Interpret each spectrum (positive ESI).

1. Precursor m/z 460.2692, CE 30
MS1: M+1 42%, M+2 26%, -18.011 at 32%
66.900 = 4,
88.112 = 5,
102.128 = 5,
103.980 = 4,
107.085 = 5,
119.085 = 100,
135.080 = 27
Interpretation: Tentative composition C26H38NO6+. A better scan would help confirm this. RT = 1.8 min.
Peak assignments: m/z 135.080 C9H11O+ | m/z 119.085 C9H11+ | m/z 107.085 C8H11+ | m/z 102.128 C6H16N+ | m/z 88.112 C5H14N+

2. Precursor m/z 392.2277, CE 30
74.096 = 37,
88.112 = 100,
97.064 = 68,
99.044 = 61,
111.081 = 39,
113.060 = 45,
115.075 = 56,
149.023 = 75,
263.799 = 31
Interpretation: Tentative composition C18H34NO8+. The spectrum may be mixed. RT = 1.8 min.
Peak assignments: m/z 149.023 C8H5O3+ | m/z 115.075 C6H11O2+ | m/z 113.060 C6H9O2+ | m/z 111.081 C7H11O+ | m/z 99.044 C5H7O2+ | m/z 97.064 C6H9O+ | m/z 88.112 C5H14N+ | m/z 74.096 C4H12N+

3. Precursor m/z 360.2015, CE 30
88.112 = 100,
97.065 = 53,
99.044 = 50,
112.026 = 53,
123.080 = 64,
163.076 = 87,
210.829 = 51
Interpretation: Tentative composition C17H30NO7+. A better scan would help confirm this. The spectrum may be mixed. RT = 1.8 min.
Peak assignments: m/z 163.076 C10H11O2+ | m/z 123.080 C8H11O+ | m/z 99.044 C5H7O2+ | m/z 97.065 C6H9O+ | m/z 88.112 C5H14N+

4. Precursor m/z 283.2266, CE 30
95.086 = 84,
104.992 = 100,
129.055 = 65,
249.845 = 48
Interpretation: Tentative composition C17H31O3+. A better scan would help confirm this. The spectrum may be mixed. RT = 1.8 min.
Peak assignments: m/z 129.055 C6H9O3+ | m/z 95.086 C7H11+

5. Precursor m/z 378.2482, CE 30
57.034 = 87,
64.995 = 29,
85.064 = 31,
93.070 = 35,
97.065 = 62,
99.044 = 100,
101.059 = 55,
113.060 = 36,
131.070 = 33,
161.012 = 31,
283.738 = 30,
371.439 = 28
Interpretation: Likely formula C18H32O7 ([M+NH4]+, ion C18H36NO7+). The spectrum may be mixed. RT = 1.8 min.
Peak assignments: m/z 131.070 C6H11O3+ | m/z 113.060 C6H9O2+ | m/z 101.059 C5H9O2+ | m/z 99.044 C5H7O2+ | m/z 97.065 C6H9O+ | m/z 93.070 C7H9+ | m/z 85.064 C5H9O+ | m/z 57.034 C3H5O+

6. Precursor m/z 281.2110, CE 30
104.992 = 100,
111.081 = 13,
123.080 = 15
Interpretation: Composition C17H29O3+; not identified further. A better scan would help confirm this. Some main peaks are unassigned, so the spectrum may be mixed. The spectrum may be mixed. RT = 1.8 min

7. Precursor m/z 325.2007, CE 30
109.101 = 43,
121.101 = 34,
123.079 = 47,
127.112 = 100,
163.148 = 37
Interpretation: Tentative composition C18H29O5+. The spectrum may be mixed. RT = 1.8 min.
Peak assignments: m/z 163.148 C12H19+ | m/z 127.112 C8H15O+ | m/z 123.079 C8H11O+ | m/z 121.101 C9H13+ | m/z 109.101 C8H13+
Possible structures for C18H28O5 [M+H]+ (probability): Hymeglusin, CC(=CC(=O)O)C=C(C)CC(C)CCCCC1OC(=O)C1CO: 0.18 | not listed: 0.82

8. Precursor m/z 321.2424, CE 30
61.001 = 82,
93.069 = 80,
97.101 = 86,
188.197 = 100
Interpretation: Composition C20H33O3+; not identified further. A better scan would help confirm this. The spectrum may be mixed. RT = 1.8 min

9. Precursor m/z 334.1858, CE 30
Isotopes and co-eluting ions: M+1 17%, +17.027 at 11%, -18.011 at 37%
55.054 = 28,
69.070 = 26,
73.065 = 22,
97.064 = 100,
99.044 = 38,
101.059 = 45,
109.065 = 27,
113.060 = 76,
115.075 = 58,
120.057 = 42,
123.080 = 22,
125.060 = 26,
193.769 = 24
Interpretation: Composition C15H28NO7+; not identified further. A better scan would help confirm this. RT = 1.8 min.
Peak assignments: m/z 125.060 C7H9O2+ | m/z 123.080 C8H11O+ | m/z 120.057 C8H8O+• | m/z 115.075 C6H11O2+ | m/z 113.060 C6H9O2+ | m/z 109.065 C7H9O+ | m/z 101.059 C5H9O2+ | m/z 99.044 C5H7O2+ | m/z 97.064 C6H9O+ | m/z 73.065 C4H9O+ | m/z 69.070 C5H9+ | m/z 55.054 C4H7+

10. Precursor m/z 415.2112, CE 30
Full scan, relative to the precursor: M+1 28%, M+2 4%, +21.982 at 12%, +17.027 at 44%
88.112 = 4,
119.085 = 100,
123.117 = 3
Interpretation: Tentative composition C24H31O6+. RT = 1.8 min.
Peak assignments: m/z 119.085 C9H11+
Possible structures for C24H32O7 [M+H-H2O]+ (probability): Schizandrin, COc1cc2c(c(OC)c1OC)-c1c(cc(OC)c(OC)c1OC)CC(C)(O)C(C)C2: 0.26 | not listed: 0.74

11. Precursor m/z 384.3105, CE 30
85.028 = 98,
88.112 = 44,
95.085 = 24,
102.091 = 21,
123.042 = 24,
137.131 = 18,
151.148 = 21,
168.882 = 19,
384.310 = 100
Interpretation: Tentative composition C22H42NO4+. A better scan would help confirm this. The spectrum may be mixed. RT = 1.8 min.
Peak assignments: m/z 384.310 precursor | m/z 151.148 C11H19+ | m/z 137.131 C10H17+ | m/z 102.091 C5H12NO+ | m/z 95.085 C7H11+ | m/z 88.112 C5H14N+ | m/z 85.028 C4H5O2+

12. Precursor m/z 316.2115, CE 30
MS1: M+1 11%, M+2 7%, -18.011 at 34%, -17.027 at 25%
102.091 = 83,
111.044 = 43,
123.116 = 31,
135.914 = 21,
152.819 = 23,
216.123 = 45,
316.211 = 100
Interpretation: Tentatively COC(=O)CCC(=O)OCCN1C(C)(C)CC(O)CC1(C)C (C16H29NO5, [M+H]+). RT = 1.8 min.
Peak assignments: m/z 316.211 precursor | m/z 216.123 C10H18NO4+ | m/z 123.116 C9H15+ | m/z 111.044 C6H7O2+ | m/z 102.091 C5H12NO+
Possible structures for C16H29NO5 [M+H]+ (probability): COC(=O)CCC(=O)OCCN1C(C)(C)CC(O)CC1(C)C: 0.60 | not listed: 0.40

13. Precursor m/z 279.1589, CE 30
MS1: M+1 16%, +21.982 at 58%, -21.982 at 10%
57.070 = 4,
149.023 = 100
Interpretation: Likely formula C16H22O4 ([M+H]+, ion C16H23O4+). Likely class: Benzene and substituted derivatives. RT = 1.8 min.
Peak assignments: m/z 149.023 C8H5O3+ | m/z 57.070 C4H9+
Possible structures for C16H22O4 [M+H]+ (probability): Dibutyl phthalate, CCCCOC(=O)c1ccccc1C(=O)OCCCC: 0.30 | Diisobutyl phthalate, CC(C)COC(=O)c1ccccc1C(=O)OCC(C)C: 0.16 | Octyl hydrogen phthalate, CCCCCCCCOC(=O)c1ccccc1C(=O)O: 0.03 | not listed: 0.51

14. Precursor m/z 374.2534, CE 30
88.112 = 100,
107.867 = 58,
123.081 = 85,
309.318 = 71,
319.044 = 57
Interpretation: Tentative composition C19H36NO6+. Some main peaks are unassigned, so the spectrum may be mixed. The spectrum may be mixed. RT = 1.8 min

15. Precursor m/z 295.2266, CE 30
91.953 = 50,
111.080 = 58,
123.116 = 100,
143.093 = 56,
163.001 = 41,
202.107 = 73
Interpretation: Tentative composition C18H31O3+. The spectrum may be mixed. RT = 1.8 min

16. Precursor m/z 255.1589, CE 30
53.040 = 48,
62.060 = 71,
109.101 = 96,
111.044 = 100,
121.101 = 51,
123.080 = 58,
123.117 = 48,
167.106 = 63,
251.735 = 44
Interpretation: Tentative composition C14H23O4+. The spectrum may be mixed. RT = 1.8 min.
Peak assignments: m/z 167.106 C10H15O2+ (loss of C4H8O2) | m/z 123.117 C9H15+ | m/z 123.080 C8H11O+ | m/z 121.101 C9H13+ | m/z 111.044 C6H7O2+ | m/z 109.101 C8H13+

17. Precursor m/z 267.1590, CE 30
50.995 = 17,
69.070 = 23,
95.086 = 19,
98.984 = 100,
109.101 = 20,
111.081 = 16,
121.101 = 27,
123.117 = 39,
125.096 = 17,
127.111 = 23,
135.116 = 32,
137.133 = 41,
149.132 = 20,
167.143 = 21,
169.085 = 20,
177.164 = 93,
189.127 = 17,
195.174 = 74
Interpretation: Composition C15H23O4+; not identified further. The spectrum may be mixed. RT = 1.8 min.
Peak assignments: m/z 195.174 C13H23O+ (loss of C2O3) | m/z 189.127 C13H17O+ (loss of C2H6O3) | m/z 177.164 C13H21+ (loss of C2H2O4) | m/z 169.085 C9H13O3+ (loss of C6H10O) | m/z 167.143 C11H19O+ | m/z 149.132 C11H17+ | m/z 137.133 C10H17+ | m/z 135.116 C10H15+ | m/z 127.111 C8H15O+ | m/z 125.096 C8H13O+ | m/z 123.117 C9H15+ | m/z 121.101 C9H13+ | m/z 111.081 C7H11O+ | m/z 109.101 C8H13+ | m/z 95.086 C7H11+ | m/z 69.070 C5H9+

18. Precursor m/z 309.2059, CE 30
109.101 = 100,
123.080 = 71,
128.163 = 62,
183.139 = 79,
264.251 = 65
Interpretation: Tentative composition C18H29O4+. The spectrum may be mixed. RT = 1.8 min

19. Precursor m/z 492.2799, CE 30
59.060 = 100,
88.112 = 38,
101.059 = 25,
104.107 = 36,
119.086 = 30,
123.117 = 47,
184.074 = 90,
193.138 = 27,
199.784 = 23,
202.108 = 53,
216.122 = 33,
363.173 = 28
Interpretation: By mass alone: 104.107 C5H14NO+, 101.059 C5H9O2+, 88.112 C5H14N+, 59.060 C2H7N2+. Possible markers: 104.107 (choline). The spectrum may be mixed. RT = 1.8 min

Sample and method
Species: Caenorhabditis elegans
MS platform: Thermo Orbitrap ID-X Tribrid
Material: whole worms (day 1 adults)
Medium: NGM plates with OP50, 51 mM NaCl
Method: positive mode lipidomics, C18
Genotype: osm-8(dr170) mutant
Time: day 1 adult
Sample: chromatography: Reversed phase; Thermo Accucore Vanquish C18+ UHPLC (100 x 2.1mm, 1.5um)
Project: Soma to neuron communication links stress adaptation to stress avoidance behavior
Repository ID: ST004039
